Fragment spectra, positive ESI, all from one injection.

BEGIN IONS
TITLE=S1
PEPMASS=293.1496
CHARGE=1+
110.060 6 C6H8NO+ (loss of C9H13NO3)
119.086 7 C9H11+ (loss of C6H10N2O4)
124.075 6 C7H10NO+ (loss of C8H11NO3)
131.085 7 C10H11+ (loss of C5H10N2O4)
133.101 7 C10H13+ (loss of C5H8N2O4)
136.076 6 C8H10NO+ (loss of C7H11NO3)
143.085 5 C11H11+ (loss of C4H10N2O4)
145.065 6 C10H9O+ (loss of C5H12N2O3)
145.100 6
147.081 5 C10H11O+ (loss of C5H10N2O3)
157.101 10 C12H13+ (loss of C3H8N2O4)
159.080 11 C11H11O+ (loss of C4H10N2O3)
159.117 5 C12H15+ (loss of C3H6N2O4)
161.096 8 C11H13O+ (loss of C4H8N2O3)
173.060 6 C11H9O2+ (loss of C4H12N2O2)
173.096 10 C12H13O+ (loss of C3H8N2O3)
185.096 7 C13H13O+ (loss of C2H8N2O3)
187.075 7
187.111 5 C13H15O+ (loss of C2H6N2O3)
189.090 5
191.069 5
201.091 10 C13H13O2+ (loss of C2H8N2O2)
202.085 5
204.102 7 C12H14NO2+ (loss of C3H7NO2)
205.085 5
229.086 6 C14H13O3+ (loss of CH8N2O)
229.134 6 C14H17N2O+ (loss of CH2O2 + H2O)
230.080 5
233.080 5
247.101 8
247.140 4
261.125 5 C14H17N2O3+ (loss of CH4O)
275.102 15
275.138 58
276.124 5 C15H18NO4+ (loss of NH3)
293.149 100 C15H21N2O4+ precursor
END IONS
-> Best ion formula, uncertain: C15H21N2O4+. Observed at 141 s.

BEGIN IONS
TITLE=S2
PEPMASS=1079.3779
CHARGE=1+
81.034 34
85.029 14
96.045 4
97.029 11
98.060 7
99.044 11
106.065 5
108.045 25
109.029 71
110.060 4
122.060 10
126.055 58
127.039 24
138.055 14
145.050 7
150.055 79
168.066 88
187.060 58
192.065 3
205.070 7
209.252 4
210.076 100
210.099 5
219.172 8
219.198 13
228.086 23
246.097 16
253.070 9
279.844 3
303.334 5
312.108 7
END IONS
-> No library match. No confident formula. Small ions: 168.066 C8H10NO3+, 150.055 C8H8NO2+, 145.050 C6H9O4+, 127.039 C6H7O3+, 126.055 C6H8NO2+, 109.029 C6H5O2+, 108.045 C6H6NO+, 99.044 C5H7O2+, 98.060 C5H8NO+, 97.029 C5H5O2+, 85.029 C4H5O2+, 81.034 C5H5O+. Observed at 141 s.

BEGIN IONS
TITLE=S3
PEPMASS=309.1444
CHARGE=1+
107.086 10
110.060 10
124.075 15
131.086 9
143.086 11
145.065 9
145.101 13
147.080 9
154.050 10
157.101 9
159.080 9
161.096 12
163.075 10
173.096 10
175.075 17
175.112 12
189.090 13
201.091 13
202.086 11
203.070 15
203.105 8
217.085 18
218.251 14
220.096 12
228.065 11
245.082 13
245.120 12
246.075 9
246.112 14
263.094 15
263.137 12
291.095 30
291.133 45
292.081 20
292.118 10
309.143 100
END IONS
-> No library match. No confident formula. Neutral losses: NH3 to 292.118, H2O to 291.133. Small ions: 173.096 C12H13O+, 154.050 C7H8NO3+, 145.065 C10H9O+, 143.086 C11H11+, 131.086 C10H11+, 110.060 C6H8NO+, 107.086 C8H11+. Observed at 143 s.

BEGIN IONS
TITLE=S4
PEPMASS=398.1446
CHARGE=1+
57.070 10 C4H9+
74.097 100 C4H12N+
95.049 3
108.060 2
109.065 3
119.147 3
218.002 13
218.028 5
244.097 3
246.110 5
271.095 5
285.111 3
299.090 6
299.126 4
307.159 3
335.114 4
352.105 4
363.105 4
380.095 5
381.115 4
END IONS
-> Best ion formula, uncertain: C18H24NO9+. This scan alone may not settle the call. Observed at 143 s.

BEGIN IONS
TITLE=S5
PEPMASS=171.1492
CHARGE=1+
55.055 11 C4H7+ (loss of C5H12N2O)
59.895 2
69.071 2
72.045 92 C3H6NO+ (loss of C6H13N)
79.055 2
81.070 7 C6H9+ (loss of C3H10N2O)
83.050 5 C5H7O+ (loss of C4H12N2)
83.086 27 C6H11+ (loss of C3H8N2O)
86.051 2
88.908 8
89.071 100 C3H9N2O+ (loss of C6H10)
97.065 4
105.083 2
107.085 3
109.065 8
111.044 11
111.081 4
125.060 5
125.096 7 C8H13O+ (loss of CH6N2)
127.051 11
128.062 5
129.935 5
130.932 2
130.966 3
143.086 10
147.945 12
148.977 7
153.055 8
153.091 5
156.094 9
169.150 2
171.149 100 C9H19N2O+ precursor
END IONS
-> C9H19N2O+; most likely C9H18N2O as [M+H]+. No structure assigned. This scan alone may not settle the call. Observed at 145 s.
Ranked candidates for C9H18N2O [M+H]+: 3-Cyclohexyl-1,1-dimethylurea, CN(C)C(=O)NC1CCCCC1: 0.39 | other: 0.61

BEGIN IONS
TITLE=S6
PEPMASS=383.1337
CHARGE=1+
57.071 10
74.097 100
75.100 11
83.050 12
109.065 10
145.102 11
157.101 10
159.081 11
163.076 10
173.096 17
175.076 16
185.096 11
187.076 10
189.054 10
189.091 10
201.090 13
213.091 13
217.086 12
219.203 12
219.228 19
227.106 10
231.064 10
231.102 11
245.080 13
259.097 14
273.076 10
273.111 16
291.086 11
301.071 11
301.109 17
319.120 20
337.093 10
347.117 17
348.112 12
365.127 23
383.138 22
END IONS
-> C18H23O9+; most likely C18H22O9 as [M+H]+. No structure assigned. Observed at 145 s.

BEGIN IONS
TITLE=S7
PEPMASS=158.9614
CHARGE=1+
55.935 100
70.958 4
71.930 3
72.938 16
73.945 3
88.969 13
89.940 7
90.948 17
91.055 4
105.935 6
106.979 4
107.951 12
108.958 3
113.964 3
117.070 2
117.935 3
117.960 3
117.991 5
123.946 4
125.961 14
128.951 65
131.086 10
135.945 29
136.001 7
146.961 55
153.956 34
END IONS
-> Likely inorganic or metal-containing ion. Observed at 145 s.

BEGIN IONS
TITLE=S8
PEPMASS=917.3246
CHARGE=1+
69.034 18 C4H5O+
80.050 5 C5H6N+
81.034 40 C5H5O+
84.045 7 C4H6NO+
85.029 24 C4H5O2+
96.045 6 C5H6NO+
97.029 19 C5H5O2+
98.060 5 C5H8NO+
99.044 8 C5H7O2+
104.065 5
108.044 22 C6H6NO+
109.029 85 C6H5O2+
126.055 51 C6H8NO2+
127.039 41 C6H7O3+
138.055 59 C7H8NO2+
145.049 10 C6H9O4+
150.055 69 C8H8NO2+
168.066 93 C8H10NO3+
169.049 5 C8H9O4+
186.077 5 C8H12NO4+
187.060 91 C8H11O5+
204.086 14 C8H14NO5+
205.070 13 C8H13O6+
210.076 100 C10H12NO4+
218.752 28
228.086 15
246.096 17
249.839 5
312.107 6
697.268 6 C28H45N2O18+
711.918 7
END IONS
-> C36H57N2O25+; most likely C36H56N2O25 as [M+H]+. No structure assigned. Observed at 147 s.

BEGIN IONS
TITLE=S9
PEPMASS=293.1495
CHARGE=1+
110.060 5 C6H8NO+ (loss of C9H13NO3)
119.086 5 C9H11+ (loss of C6H10N2O4)
124.076 6 C7H10NO+ (loss of C8H11NO3)
131.085 5 C10H11+ (loss of C5H10N2O4)
145.065 7 C10H9O+ (loss of C5H12N2O3)
145.101 6 C11H13+ (loss of C4H8N2O4)
157.101 7 C12H13+ (loss of C3H8N2O4)
159.080 10 C11H11O+ (loss of C4H10N2O3)
159.117 5 C12H15+ (loss of C3H6N2O4)
161.096 9 C11H13O+ (loss of C4H8N2O3)
173.059 5 C11H9O2+ (loss of C4H12N2O2)
173.096 9 C12H13O+ (loss of C3H8N2O3)
175.112 5 C12H15O+ (loss of C3H6N2O3)
177.091 5 C11H13O2+ (loss of C4H8N2O2)
185.096 5 C13H13O+ (loss of C2H8N2O3)
187.075 9 C12H11O2+ (loss of C3H10N2O2)
187.112 6 C13H15O+ (loss of C2H6N2O3)
195.113 11 C10H15N2O2+ (loss of C5H6O2)
201.091 8 C13H13O2+ (loss of C2H8N2O2)
204.101 6
215.070 5
218.795 14
219.100 5
229.087 7 C14H13O3+ (loss of CH8N2O)
229.133 6
231.113 6 C13H15N2O2+ (loss of C2H6O2)
247.101 9
247.144 10 C14H19N2O2+ (loss of CH2O2)
248.092 5 C13H14NO4+ (loss of C2H7N)
248.129 7 C14H18NO3+ (loss of CH3NO)
261.123 12
265.154 18
275.100 13
275.138 33
276.087 5
293.150 100 C15H21N2O4+ precursor
END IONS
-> Ion formula C15H21N2O4+; adduct and structure open. Observed at 147 s.
Ranked candidates for C15H20N2O4 [M+H]+: Epiderstatin, CC1CC(C)C(O)=NC1=CC(=O)CC1CC(=O)N=C(O)C1: 0.09 | Bripiodionen, CC(C)C1OC(=C2C(=O)C(CC(N)=O)N=C2O)C=CC1C: 0.08 | other: 0.83

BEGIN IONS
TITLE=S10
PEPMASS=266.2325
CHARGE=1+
57.071 11 C4H9+
60.045 9
69.071 3
74.097 100
93.070 4
98.061 3
105.070 4
107.086 8 C8H11+ (loss of C5H21NO4)
133.065 4
147.080 3
148.076 4
149.096 5
151.075 3
159.080 3
174.091 6
176.070 4
178.087 7
192.102 13
202.050 4
202.086 6
202.122 3
204.102 6
206.082 5
206.116 5
220.098 10
220.133 4
230.080 4
234.112 26
238.108 5
248.057 3
248.093 13
248.128 12
END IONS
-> Best ion formula, uncertain: C13H32NO4+. The call may need more than this one scan. Observed at 149 s.

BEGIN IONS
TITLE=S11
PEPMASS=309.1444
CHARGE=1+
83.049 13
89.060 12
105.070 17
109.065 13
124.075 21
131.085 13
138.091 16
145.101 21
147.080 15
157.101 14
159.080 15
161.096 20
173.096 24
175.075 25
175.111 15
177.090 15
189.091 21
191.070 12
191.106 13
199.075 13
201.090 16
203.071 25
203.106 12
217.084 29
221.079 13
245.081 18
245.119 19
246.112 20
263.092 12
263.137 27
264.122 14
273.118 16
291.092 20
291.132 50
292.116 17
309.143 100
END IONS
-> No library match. No confident formula. Small ions: 131.085 C10H11+, 109.065 C7H9O+, 105.070 C8H9+, 89.060 C4H9O2+, 83.049 C5H7O+. Observed at 151 s.

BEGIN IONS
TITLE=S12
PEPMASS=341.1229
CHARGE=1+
57.070 14 C4H9+
69.034 13 C4H5O+
74.097 100
83.049 12 C5H7O+
103.039 12 C4H7O3+
109.065 14 C7H9O+
119.085 15 C9H11+
120.044 18
133.065 12 C9H9O+
145.101 16 C11H13+ (loss of C5H8O8)
147.080 13 C10H11O+ (loss of C6H10O7)
157.101 15 C12H13+ (loss of C4H8O8)
159.080 16 C11H11O+ (loss of C5H10O7)
161.096 14 C11H13O+ (loss of C5H8O7)
163.075 14
175.074 15
176.056 23
177.091 13 C11H13O2+ (loss of C5H8O6)
185.096 14 C13H13O+ (loss of C3H8O7)
187.075 14 C12H11O2+ (loss of C4H10O6)
187.112 15 C13H15O+ (loss of C3H6O7)
189.091 19 C12H13O2+ (loss of C4H8O6)
191.070 14 C11H11O3+ (loss of C5H10O5)
203.071 16 C12H11O3+ (loss of C4H10O5)
203.106 14
213.091 14
217.086 19 C13H13O3+ (loss of C3H8O5)
231.101 22 C14H15O3+ (loss of C2H6O5)
235.097 12 C13H15O4+ (loss of C3H6O4)
259.096 20
277.110 22
295.092 17
295.128 19
305.105 13
313.105 41
323.120 20
END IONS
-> C16H21O8+; most likely C16H20O8 as [M+H]+. No structure assigned. This scan alone may not settle the call. Observed at 151 s.

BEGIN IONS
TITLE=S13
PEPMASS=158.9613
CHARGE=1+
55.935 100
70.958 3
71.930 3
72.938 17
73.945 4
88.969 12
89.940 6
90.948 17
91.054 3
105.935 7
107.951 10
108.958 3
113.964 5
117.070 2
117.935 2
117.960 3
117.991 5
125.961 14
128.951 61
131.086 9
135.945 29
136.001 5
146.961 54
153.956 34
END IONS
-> Likely inorganic or metal-containing ion. Observed at 151 s.

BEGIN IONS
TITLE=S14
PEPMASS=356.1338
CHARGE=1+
57.071 9 C4H9+
74.097 100 C4H12N+
109.065 4 C7H9O+
110.098 4
119.126 4
133.102 4
136.075 6 C8H10NO+
138.091 8 C8H12NO+
161.096 6 C11H13O+ (loss of C5H9NO7)
182.082 26 C9H12NO3+ (loss of C7H10O5)
186.057 4
189.091 7 C12H13O2+ (loss of C4H9NO6)
218.083 6
219.102 6 C13H15O3+ (loss of C3H7NO5)
219.138 19 C14H19O2+ (loss of C2H3NO6)
228.107 6
232.099 7
246.113 5 C14H16NO3+ (loss of C2H6O5)
248.091 5
274.076 5
275.092 5 C15H15O5+ (loss of CH7NO3)
283.125 5
292.083 7 C14H14NO6+ (loss of C2H8O2)
292.119 7 C15H18NO5+ (loss of CH2O2 + H2O)
296.111 5
310.129 4 C15H20NO6+ (loss of CH2O2)
320.075 6
320.114 11 C16H18NO6+ (loss of 2 H2O)
321.099 7
331.910 4
338.122 16
END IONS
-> C16H22NO8+; most likely C16H21NO8 as [M+H]+. No structure assigned. Observed at 151 s.

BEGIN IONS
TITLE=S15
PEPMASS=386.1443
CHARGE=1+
57.071 10 C4H9+
74.097 100
87.044 3
173.096 3
189.089 3
215.107 3
217.087 2
241.086 3
242.127 2
259.095 4
277.108 3
287.092 3
287.127 3
303.314 2
305.100 6
323.110 3
333.096 5
350.123 4
351.106 6
368.138 4
369.115 3
END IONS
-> Best ion formula, uncertain: C17H24NO9+. This scan alone may not settle the call. Observed at 152 s.

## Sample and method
Source given for the study: environmental samples
Mass spectrometer: Q Exactive
Study design: Marine dissolved organic matter was solid-phase extracted (PPL) from seawater samples collected during the EXPORTS field campaign, including CTD casts and shipboard incubation experiments.
Setting: CTD cast seawater
Material: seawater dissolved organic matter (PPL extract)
Method: LC-MS/MS positive mode, Q Exactive
Title: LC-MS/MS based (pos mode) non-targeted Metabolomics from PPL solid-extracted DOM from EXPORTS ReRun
